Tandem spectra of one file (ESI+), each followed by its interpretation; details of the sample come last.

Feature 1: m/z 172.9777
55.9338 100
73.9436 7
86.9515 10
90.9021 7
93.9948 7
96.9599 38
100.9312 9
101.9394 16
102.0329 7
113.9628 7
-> Likely inorganic or metal-containing ion. Estimated probability 0.80. RT = 269 s

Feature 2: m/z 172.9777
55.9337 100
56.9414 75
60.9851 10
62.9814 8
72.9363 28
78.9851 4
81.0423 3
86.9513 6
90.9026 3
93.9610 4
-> Likely inorganic or metal-containing ion. Estimated probability 0.80. RT = 270 s

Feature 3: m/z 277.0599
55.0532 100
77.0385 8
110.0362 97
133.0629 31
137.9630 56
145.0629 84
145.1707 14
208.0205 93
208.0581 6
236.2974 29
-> Ion formula C14H10N2NaO3+; adduct and structure open. Another ion of the same compound would help confirm this. RT = 270 s

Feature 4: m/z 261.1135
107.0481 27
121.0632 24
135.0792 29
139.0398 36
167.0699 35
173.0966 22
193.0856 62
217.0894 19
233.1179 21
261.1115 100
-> Neutral losses: CO to 233.1179. Fragments: 193.0856 C11H13O3+, 167.0699 C9H11O3+, 135.0792 C9H11O+, 107.0481 C7H7O+. [M+H]+ of C15H16O4; best candidate, uncertain: Citreopyrone D, COc1cc(=O)oc(C=CC=CC=CC(C)=O)c1C. Estimated probability 0.67. RT = 272 s.
Structure candidates for C15H16O4 [M+H]+, most likely first: Citreopyrone D, COc1cc(=O)oc(C=CC=CC=CC(C)=O)c1C 67%; something else 33%

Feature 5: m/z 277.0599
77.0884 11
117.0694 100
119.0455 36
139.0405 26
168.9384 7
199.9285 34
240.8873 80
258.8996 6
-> Ion formula C14H10N2NaO3+; adduct and structure open. Another ion of the same compound would help confirm this. RT = 273 s

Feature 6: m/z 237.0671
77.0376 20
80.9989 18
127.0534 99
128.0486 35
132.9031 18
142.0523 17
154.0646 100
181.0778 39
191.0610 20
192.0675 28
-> Neutral losses: CH2O2 to 191.0610. Fragment formulas: 191.0610 C13H7N2+, 154.0646 C11H8N+, 128.0486 C9H6N+, 127.0534 C10H7+. Likely formula C14H8N2O2 ([M+H]+, ion C14H9N2O2+). Estimated probability 0.81. RT = 273 s.
Structure candidates for C14H8N2O2 [M+H]+, most likely first: indazolo[2,3-a][3,1]benzoxazin-5-one, O=c1oc2c3ccccc3nn2c2ccccc12 19%; Quinolactacide, O=C1c2c([nH]c3ccccc3c2=O)-c2cccn21 15%; something else 66%

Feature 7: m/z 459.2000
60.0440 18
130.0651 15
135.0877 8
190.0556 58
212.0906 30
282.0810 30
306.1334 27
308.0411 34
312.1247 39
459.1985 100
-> Ion formula probably C23H32NaO8+. Another ion of the same compound would help confirm this. Much of the strong signal is not assigned to this ion. RT = 274 s

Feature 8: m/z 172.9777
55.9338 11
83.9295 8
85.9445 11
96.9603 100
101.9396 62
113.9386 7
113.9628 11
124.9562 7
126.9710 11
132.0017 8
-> Likely inorganic or metal-containing ion. Estimated probability 0.80. RT = 274 s

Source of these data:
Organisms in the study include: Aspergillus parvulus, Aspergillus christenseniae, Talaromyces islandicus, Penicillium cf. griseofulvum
MS platform: 6545 Q-TOF LC/MS
Study: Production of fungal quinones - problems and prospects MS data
